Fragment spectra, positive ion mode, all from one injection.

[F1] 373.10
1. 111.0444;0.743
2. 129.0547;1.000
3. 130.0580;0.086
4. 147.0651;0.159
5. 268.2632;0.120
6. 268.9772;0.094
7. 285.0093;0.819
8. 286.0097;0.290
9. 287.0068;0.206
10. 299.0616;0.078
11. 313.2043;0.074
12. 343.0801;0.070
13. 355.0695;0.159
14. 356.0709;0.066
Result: Probably not a sample metabolite as such: magnesium adduct ion, MgC18H18N2O4Na+. Retention 2986 s.

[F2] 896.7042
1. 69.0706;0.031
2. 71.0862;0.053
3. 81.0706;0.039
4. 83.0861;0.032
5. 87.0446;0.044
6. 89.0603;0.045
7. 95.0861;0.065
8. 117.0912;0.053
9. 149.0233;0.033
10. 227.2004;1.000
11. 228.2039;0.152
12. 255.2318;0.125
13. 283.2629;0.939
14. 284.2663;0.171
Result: Small ions: 117.0912 C6H13O2+, 95.0861 C7H11+, 71.0862 C5H11+. Retention 2985 s.

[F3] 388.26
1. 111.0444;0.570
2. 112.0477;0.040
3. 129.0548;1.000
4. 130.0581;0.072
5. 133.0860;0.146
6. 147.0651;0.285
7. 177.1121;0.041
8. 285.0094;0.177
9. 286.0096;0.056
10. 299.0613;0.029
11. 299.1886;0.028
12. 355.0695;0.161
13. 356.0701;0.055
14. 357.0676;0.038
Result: Small ions: 129.0548 C6H9O3+, 111.0444 C6H7O2+. Retention 2986 s.

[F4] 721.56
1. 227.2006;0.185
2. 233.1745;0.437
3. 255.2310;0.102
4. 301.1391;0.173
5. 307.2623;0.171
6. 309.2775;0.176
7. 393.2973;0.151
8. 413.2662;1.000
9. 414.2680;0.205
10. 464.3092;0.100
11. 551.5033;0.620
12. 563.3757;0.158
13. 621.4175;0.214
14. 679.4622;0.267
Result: Best ion formula, uncertain: C39H79NO8P+. What was isolated is the M+1 isotope of that ion. Retention 2986 s.

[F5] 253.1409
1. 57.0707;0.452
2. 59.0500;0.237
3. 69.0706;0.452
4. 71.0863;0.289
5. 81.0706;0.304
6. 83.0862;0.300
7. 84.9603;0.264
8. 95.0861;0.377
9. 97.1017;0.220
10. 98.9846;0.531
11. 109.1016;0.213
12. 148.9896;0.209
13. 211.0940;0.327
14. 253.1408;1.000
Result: Small ions: 109.1016 C8H13+, 97.1017 C7H13+, 95.0861 C7H11+, 83.0862 C6H11+, 81.0706 C6H9+, 71.0863 C5H11+, 69.0706 C5H9+, 59.0500 C3H7O+. Retention 2983 s.

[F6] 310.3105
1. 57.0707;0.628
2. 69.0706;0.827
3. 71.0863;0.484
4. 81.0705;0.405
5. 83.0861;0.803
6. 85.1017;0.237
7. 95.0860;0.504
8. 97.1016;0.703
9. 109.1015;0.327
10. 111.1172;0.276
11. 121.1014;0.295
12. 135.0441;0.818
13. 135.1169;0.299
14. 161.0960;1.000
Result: Small ions: 111.1172 C8H15+, 109.1015 C8H13+, 97.1016 C7H13+, 95.0860 C7H11+, 85.1017 C6H13+, 83.0861 C6H11+, 81.0705 C6H9+, 71.0863 C5H11+, 69.0706 C5H9+, 57.0707 C4H9+. Retention 2983 s.

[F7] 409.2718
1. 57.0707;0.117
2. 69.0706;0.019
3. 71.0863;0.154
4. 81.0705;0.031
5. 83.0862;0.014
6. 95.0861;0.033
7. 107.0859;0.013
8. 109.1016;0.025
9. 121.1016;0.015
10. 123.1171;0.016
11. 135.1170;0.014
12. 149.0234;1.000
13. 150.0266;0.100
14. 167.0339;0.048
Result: Small ions: 71.0863 C5H11+. Retention 2985 s.

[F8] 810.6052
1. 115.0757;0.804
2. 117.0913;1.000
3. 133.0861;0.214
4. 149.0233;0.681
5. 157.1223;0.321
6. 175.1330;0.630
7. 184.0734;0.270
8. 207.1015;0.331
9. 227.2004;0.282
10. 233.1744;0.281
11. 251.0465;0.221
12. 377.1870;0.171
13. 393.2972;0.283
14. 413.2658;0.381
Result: Small ions: 133.0861 C6H13O3+, 117.0913 C6H13O2+, 115.0757 C6H11O2+. Possible markers: 133.0861 (polyethylene glycol unit). Retention 2986 s.

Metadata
Organism: Theonella swinhoei
MS platform: Q Exactive
Preparation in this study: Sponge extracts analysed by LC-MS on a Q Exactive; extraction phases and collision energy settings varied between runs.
Project: Theonella swinhoei (white chemotype)
